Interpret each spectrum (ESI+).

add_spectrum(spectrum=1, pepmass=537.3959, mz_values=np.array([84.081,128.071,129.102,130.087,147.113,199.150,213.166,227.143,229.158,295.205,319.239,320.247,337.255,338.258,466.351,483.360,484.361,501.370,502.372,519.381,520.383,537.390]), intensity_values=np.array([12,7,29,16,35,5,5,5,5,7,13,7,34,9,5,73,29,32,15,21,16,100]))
Tentatively Lys-CA, CC(CCC(=O)NC(CCCCN)C(=O)O)C1CCC2C3C(O)CC4CC(O)CCC4(C)C3CC(O)C12C (C30H52N2O6, [M+H]+). Retention time: 273 s.
Chance of each structure for C30H52N2O6 [M+H]+: Lys-CA, CC(CCC(=O)NC(CCCCN)C(=O)O)C1CCC2C3C(O)CC4CC(O)CCC4(C)C3CC(O)C12C, p=0.55; other, p=0.45
Peaks: 84.081: C5H10N+; 128.071: C6H10NO2+; 129.102: C6H13N2O+; 130.087: C6H12NO2+; 147.113: C6H15N2O2+; 199.150: C15H19+; 213.166: C16H21+; 227.143: C16H19O+; 229.158: C16H21O+; 319.239: C19H31N2O2+; 337.255: C17H37O6+; 466.351: C27H48NO5+ (loss of C3H5NO); 483.360: C30H47N2O3+ (loss of 3 H2O); 501.370: C30H49N2O4+ (loss of 2 H2O); 519.381: C30H51N2O5+ (loss of H2O); 537.390: precursor

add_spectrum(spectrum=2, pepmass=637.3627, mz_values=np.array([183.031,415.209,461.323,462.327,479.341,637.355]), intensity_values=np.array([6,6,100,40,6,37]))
Ion C32H54NaO11+, likely [M+Na]+ of C32H54O11; structure open. Another ion of the same compound would help confirm this. Retention time: 295 s.
Peaks: 415.209: C22H32NaO6+; 461.323: C26H46NaO5+; 479.341: C28H47O6+; 637.355: precursor

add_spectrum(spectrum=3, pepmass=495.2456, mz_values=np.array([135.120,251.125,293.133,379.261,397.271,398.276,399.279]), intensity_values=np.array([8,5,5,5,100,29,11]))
[M+Na]+ of C24H40O7S; probably Ursodeoxycholic acid 3-sulfate, CC(CCC(=O)O)C1CCC2C3C(O)CC4CC(OS(=O)(=O)O)CCC4(C)C3CCC12C or a near isomer. Retention time: 324 s.
Chance of each structure for C24H40O7S [M+Na]+: CC(CCC(=O)O)C1CCC2C3CCC4CC(OS(=O)(=O)O)CCC4(C)C3CC(O)C12C, p=0.10; deoxycholic acid 12-sulfate, CC(CCC(=O)O)C1CCC2C3CCC4CC(O)CCC4(C)C3CC(OS(=O)(=O)O)C12C, p=0.05; Ursodeoxycholic acid 3-sulfate, CC(CCC(=O)O)C1CCC2C3C(O)CC4CC(OS(=O)(=O)O)CCC4(C)C3CCC12C, p=0.04; other, p=0.81
Peaks: 293.133: C14H22NaO5+; 379.261: C21H40NaO2S+; 397.271: C24H38NaO3+ (loss of H2O4S)

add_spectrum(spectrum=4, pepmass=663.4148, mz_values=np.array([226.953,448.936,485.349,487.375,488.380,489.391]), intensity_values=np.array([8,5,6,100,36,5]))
Ion C35H60NaO10+, likely [M+Na]+ of C35H60O10; structure open. Retention time: 376 s.
Peaks: 487.375: C29H52NaO4+

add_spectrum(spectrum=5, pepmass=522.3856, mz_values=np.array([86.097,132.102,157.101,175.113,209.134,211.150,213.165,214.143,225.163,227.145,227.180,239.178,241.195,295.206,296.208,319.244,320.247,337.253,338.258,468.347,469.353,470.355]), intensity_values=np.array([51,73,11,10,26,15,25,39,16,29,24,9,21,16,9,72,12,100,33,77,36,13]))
Composition C30H52NO6+; not identified further. Retention time: 342 s.
Peaks: 86.097: C5H12N+; 132.102: C6H14NO2+; 157.101: C12H13+; 175.113: C12H15O+; 209.134: C16H17+; 211.150: C16H19+; 213.165: C16H21+; 214.143: C11H20NO3+; 225.163: C17H21+; 227.145: C16H19O+; 227.180: C17H23+; 239.178: C18H23+; 241.195: C18H25+; 296.208: C13H30NO6+; 468.347: C30H46NO3+ (loss of 3 H2O)

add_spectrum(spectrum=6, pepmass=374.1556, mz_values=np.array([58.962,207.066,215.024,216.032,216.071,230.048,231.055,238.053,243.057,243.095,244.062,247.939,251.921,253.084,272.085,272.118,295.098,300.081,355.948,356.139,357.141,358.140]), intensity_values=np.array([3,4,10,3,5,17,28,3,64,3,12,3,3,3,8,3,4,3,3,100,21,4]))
Ion C19H21FN3O4+, likely [M+H]+ of C19H20FN3O4; structure open. Retention time: 270 s.
Chance of each structure for C19H20FN3O4 [M+H]+: N-acetylciprofloxacin, CC(=O)N1CCN(c2cc3c(cc2F)c(=O)c(C(=O)O)cn3C2CC2)CC1, p=0.25; other, p=0.75
Peaks: 231.055: C12H8FN2O2+; 272.085: C14H11FN3O2+; 295.098: C18H15O4+ (loss of CH6FN3); 356.139: C19H19FN3O3+ (loss of H2O)

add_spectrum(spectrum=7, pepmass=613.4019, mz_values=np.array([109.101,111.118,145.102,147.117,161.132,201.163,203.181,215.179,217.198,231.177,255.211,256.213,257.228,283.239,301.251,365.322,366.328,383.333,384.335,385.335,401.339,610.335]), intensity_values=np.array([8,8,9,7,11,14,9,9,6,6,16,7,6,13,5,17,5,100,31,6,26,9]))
Ion C33H57O10+, likely [M+H]+ of C33H56O10; structure open. This scan alone may not settle the call. Retention time: 322 s.
Peaks: 109.101: C8H13+; 111.118: C8H15+; 145.102: C11H13+; 147.117: C11H15+; 161.132: C12H17+; 201.163: C15H21+; 203.181: C15H23+; 215.179: C16H23+; 231.177: C16H23O+; 255.211: C19H27+; 257.228: C19H29+; 283.239: C21H31+; 301.251: C21H33O+; 383.333: C27H43O+; 401.339: C27H45O2+

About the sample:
Source: Homo sapiens
Acquired on: maXis
Run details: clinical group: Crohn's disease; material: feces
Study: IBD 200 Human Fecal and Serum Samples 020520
